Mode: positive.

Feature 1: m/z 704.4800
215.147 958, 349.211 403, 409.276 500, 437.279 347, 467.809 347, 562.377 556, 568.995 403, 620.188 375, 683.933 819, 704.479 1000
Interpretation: Ion formula probably C44H67NO4P+. Another ion of the same compound would help confirm this. RT = 16.3 min

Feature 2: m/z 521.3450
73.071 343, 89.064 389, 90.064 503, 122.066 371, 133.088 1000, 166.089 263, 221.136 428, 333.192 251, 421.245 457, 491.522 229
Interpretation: Ion formula probably C25H49N2O9+. RT = 12.9 min

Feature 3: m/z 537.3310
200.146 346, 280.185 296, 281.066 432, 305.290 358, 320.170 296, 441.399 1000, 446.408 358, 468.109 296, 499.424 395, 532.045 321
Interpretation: Reads as siloxane background ion. A better scan would help confirm this. Confidence 0.93. RT = 13.0 min

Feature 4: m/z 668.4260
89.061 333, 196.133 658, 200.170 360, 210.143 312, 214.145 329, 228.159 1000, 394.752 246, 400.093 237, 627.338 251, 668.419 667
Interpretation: Ion formula probably C32H62NO13+. This spectrum alone may not be enough to confirm it. RT = 11.8 min

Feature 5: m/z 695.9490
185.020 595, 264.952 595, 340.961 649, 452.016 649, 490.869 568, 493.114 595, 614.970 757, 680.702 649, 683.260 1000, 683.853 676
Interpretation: Reads as inorganic or metal-containing ion. Confidence 0.65. RT = 16.5 min

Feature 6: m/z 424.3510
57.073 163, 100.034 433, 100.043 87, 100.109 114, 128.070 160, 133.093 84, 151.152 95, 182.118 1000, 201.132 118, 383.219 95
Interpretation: Ion formula probably C24H46N3O3+. Confidence 0.61. RT = 13.1 min.
Peaks:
  128.070: C6H10NO2+
  182.118: C10H16NO2+
Candidates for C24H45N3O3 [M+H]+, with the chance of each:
  39% gallamine, CCN(CC)CCOc1cccc(OCCN(CC)CC)c1OCCN(CC)CC
  61% not listed

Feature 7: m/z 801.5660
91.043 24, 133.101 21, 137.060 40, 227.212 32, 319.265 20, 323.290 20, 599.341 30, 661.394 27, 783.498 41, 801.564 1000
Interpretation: Ion formula probably C42H82NaO12+. Another ion of the same compound would help confirm this. RT = 13.5 min

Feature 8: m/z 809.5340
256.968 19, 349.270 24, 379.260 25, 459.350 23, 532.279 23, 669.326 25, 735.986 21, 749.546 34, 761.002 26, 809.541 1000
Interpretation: Ion formula probably C40H82KO13+. Another ion of the same compound would help confirm this. RT = 12.3 min

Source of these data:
Source given for the study: cover crops
Preparation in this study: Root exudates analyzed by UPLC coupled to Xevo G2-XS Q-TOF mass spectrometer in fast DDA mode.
This injection: material: root exudate
Dataset: CoverCrop RootExudates LCMS/MS DDA
Repository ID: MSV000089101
